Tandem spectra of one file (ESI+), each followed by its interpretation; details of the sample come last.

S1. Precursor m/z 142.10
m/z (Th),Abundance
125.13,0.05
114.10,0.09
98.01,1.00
Ion formula probably C6H12N3O+. A better scan would help confirm this. Elutes at 771 s. Collision energy 35.

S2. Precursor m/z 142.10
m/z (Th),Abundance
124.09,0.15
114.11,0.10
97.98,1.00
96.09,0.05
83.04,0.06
Ion formula probably C6H12N3O+. A better scan would help confirm this. Elutes at 782 s. Collision energy 35.

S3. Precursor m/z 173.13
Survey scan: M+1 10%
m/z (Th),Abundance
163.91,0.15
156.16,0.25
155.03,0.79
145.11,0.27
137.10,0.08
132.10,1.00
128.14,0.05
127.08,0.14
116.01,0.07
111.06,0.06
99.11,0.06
Ion formula probably C8H17N2O2+. This ion alone may not settle the call. Elutes at 737 s. Collision energy 35.

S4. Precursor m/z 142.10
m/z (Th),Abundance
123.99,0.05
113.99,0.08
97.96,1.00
Ion formula C6H12N3O+; adduct and structure open. A better scan would help confirm this. Elutes at 802 s. Collision energy 35.

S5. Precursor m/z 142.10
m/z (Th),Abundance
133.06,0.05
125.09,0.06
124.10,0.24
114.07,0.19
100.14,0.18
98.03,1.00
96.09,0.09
Ion formula probably C6H12N3O+. A better scan would help confirm this. Estimated probability 0.83. Elutes at 799 s. Collision energy 35.

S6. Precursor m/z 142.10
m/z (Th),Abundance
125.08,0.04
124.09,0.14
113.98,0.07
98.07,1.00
Ion formula probably C6H12N3O+. Elutes at 792 s. Collision energy 35.

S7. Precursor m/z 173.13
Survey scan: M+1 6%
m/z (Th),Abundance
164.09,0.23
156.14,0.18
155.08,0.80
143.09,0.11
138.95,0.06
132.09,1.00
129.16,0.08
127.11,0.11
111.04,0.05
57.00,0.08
Ion formula probably C8H17N2O2+. This ion alone may not settle the call. Elutes at 739 s. Collision energy 35.

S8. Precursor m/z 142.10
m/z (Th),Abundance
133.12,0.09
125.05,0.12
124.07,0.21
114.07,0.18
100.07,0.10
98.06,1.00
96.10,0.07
Ion formula probably C6H12N3O+. A better scan would help confirm this. Elutes at 807 s. Collision energy 35.

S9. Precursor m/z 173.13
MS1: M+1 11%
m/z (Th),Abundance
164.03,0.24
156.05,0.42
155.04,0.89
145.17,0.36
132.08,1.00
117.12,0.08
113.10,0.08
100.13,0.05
Ion formula probably C8H17N2O2+. This ion alone may not settle the call. Elutes at 735 s. Collision energy 35.

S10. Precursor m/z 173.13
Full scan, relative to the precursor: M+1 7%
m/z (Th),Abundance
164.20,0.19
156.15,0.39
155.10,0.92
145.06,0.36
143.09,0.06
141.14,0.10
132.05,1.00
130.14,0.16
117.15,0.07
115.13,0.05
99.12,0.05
Ion formula probably C8H17N2O2+. This ion alone may not settle the call. Elutes at 740 s. Collision energy 35.

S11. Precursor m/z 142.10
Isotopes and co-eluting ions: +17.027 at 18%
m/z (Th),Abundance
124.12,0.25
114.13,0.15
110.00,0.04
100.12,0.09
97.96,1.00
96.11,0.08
Ion formula C6H12N3O+; adduct and structure open. A better scan would help confirm this. Elutes at 801 s. Collision energy 35.

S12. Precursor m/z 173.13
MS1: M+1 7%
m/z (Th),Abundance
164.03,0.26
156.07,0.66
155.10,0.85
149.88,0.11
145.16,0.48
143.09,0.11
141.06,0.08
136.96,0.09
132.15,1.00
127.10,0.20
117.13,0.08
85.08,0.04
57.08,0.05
Ion formula probably C8H17N2O2+. This ion alone may not settle the call. Elutes at 742 s. Collision energy 35.

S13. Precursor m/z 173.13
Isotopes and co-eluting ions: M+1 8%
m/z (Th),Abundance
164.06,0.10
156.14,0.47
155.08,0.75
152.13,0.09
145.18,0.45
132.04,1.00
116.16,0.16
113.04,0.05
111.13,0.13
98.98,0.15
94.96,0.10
Ion formula probably C8H17N2O2+. This ion alone may not settle the call. Elutes at 734 s. Collision energy 35.

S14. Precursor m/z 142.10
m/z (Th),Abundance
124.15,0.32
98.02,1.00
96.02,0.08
Ion formula C6H12N3O+; adduct and structure open. A better scan would help confirm this. Elutes at 798 s. Collision energy 35.

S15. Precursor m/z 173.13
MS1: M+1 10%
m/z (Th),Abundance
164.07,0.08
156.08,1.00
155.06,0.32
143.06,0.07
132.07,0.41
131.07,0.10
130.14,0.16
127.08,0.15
Ion formula probably C8H17N2O2+. This ion alone may not settle the call. Elutes at 745 s. Collision energy 35.

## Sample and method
Listed for the study as a whole: Solanum lycopersicum, Solanum peruvianum, Solanum pennellii, Solanum galapagense
Mass spectrometer: LTQ-FT (Thermo Fisher Scientific)
Run details: cultivar: LA1777; organism: Solanum habrochaites; tissue: fruit
Study: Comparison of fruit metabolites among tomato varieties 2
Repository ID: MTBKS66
